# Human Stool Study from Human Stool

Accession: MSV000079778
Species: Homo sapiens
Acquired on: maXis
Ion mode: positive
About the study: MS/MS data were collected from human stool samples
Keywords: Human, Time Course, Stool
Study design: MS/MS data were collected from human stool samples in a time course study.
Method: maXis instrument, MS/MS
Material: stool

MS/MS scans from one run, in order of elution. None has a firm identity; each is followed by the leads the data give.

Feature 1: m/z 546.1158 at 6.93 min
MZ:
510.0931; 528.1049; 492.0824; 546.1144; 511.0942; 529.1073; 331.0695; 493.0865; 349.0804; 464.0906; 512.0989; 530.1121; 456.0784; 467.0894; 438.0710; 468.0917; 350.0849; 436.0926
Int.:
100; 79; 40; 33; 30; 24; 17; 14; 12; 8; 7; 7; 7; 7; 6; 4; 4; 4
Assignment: Losses from the precursor: H2O to 528.1049, 2 H2O to 510.0931, 3 H2O to 492.0824. Likely formula C27H19N3O10 ([M+H]+, ion C27H20N3O10+).

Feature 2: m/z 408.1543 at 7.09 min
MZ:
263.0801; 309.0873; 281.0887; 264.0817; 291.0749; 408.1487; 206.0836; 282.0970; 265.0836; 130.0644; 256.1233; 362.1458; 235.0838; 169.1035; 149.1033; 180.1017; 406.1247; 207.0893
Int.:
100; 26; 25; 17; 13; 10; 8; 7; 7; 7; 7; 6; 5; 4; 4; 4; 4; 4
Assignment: Likely formula C22H21N3O5 ([M+H]+, ion C22H22N3O5+).
Structure candidates for C22H21N3O5 [M+H]+, most likely first: CC(C)C(NC(=O)c1cc2c([nH]c3ccccc32)c(-c2ccc(CO)o2)n1)C(=O)O (in silico), p=0.21 | other, p=0.79

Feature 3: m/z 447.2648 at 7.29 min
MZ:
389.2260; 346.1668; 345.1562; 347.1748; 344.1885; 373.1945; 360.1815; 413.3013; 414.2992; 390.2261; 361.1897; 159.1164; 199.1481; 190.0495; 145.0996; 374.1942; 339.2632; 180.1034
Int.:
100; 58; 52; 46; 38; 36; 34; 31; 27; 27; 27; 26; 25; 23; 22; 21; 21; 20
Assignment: By mass alone: 159.1164 C12H15+.

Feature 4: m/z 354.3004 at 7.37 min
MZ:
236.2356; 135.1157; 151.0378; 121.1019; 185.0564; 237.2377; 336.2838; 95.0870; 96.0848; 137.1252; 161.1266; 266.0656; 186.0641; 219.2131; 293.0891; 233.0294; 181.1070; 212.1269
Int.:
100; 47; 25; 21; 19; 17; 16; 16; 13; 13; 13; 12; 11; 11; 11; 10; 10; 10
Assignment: The ion is C21H40NO3+.

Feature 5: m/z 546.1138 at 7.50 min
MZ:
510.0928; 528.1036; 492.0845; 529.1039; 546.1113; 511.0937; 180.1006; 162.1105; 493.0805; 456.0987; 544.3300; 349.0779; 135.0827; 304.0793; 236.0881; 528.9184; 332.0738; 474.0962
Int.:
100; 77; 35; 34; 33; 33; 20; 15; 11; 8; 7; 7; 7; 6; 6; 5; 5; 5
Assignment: Losses from the precursor: H2O to 528.1036, 2 H2O to 510.0928. Likely formula C27H19N3O10 ([M+H]+, ion C27H20N3O10+).

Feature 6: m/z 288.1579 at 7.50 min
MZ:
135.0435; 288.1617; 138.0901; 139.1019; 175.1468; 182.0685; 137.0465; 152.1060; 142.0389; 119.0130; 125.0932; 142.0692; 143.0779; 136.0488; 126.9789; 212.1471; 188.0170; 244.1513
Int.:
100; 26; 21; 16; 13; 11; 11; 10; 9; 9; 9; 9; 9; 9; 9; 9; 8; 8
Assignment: [M+H]+ of C17H21NO3; best candidate, uncertain: Piperanine, O=C(C=CCCc1ccc2c(c1)OCO2)N1CCCCC1.
Structure candidates for C17H21NO3 [M+H]+, most likely first: Piperanine, O=C(C=CCCc1ccc2c(c1)OCO2)N1CCCCC1, p=0.56 | other, p=0.44

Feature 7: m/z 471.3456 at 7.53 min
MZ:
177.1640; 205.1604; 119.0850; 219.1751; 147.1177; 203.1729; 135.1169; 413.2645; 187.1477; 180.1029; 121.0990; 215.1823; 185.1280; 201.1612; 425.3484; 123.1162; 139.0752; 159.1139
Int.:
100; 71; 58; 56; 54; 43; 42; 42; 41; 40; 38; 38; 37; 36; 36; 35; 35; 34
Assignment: The ion is C30H47O4+.

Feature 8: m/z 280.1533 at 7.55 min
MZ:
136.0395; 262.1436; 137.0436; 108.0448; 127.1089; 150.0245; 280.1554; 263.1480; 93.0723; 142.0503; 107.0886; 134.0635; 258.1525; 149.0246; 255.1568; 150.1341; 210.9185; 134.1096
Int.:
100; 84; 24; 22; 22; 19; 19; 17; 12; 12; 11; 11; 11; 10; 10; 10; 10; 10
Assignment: Losses from the precursor: H2O to 262.1436. Tentative composition C15H22NO4+.

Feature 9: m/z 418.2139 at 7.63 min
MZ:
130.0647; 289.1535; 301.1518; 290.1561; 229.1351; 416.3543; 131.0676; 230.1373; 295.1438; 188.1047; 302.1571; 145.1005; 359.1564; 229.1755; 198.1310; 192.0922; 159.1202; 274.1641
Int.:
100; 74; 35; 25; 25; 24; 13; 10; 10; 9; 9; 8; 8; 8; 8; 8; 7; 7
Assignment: Likely formula C25H27N3O3 ([M+H]+, ion C25H28N3O3+).

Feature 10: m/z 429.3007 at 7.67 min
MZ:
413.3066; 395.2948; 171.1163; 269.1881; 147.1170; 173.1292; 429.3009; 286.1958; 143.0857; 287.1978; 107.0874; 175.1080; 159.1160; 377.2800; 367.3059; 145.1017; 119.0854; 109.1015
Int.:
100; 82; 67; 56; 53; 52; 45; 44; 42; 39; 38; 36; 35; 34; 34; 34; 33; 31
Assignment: Tentative composition C27H41O4+.

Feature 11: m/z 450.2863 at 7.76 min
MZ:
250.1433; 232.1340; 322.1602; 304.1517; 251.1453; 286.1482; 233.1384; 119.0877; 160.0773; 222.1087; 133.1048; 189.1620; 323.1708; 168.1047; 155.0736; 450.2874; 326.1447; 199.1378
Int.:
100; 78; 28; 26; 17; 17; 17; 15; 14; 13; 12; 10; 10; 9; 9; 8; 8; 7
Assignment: Tentative composition C25H40NO6+. A better scan would help confirm this.

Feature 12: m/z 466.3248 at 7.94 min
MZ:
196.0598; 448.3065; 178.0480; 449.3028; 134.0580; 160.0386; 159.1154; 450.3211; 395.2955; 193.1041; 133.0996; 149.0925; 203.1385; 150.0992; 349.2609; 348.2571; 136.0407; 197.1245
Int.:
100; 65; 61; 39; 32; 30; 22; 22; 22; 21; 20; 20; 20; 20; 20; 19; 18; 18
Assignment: Unknown.

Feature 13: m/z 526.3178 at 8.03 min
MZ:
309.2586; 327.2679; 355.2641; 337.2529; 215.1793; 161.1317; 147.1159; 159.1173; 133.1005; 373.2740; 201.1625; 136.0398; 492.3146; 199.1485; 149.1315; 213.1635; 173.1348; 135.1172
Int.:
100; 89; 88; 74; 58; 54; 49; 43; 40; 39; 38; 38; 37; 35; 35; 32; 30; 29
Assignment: By mass alone: 159.1173 C12H15+, 135.1172 C10H15+. Formula candidates: C28H48NO6S+ (96% of fragment height). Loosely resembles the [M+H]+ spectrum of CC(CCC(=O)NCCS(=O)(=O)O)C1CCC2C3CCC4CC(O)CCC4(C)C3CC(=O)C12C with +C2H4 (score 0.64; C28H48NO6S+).

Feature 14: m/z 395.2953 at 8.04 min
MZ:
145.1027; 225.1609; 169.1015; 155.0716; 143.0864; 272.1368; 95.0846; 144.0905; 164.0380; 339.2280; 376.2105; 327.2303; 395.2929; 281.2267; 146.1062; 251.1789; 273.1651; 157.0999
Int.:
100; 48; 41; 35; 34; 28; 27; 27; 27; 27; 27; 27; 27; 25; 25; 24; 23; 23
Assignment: Losses from the precursor: C5H8 to 327.2303. By mass alone: 169.1015 C13H13+.

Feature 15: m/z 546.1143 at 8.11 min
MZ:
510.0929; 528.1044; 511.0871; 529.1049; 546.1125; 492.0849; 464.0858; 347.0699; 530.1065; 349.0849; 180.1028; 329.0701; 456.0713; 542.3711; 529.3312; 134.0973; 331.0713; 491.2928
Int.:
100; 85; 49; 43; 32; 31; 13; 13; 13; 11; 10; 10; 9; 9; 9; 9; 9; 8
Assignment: Losses from the precursor: H2O to 528.1044, 2 H2O to 510.0929, 3 H2O to 492.0849. Likely formula C27H19N3O10 ([M+H]+, ion C27H20N3O10+).
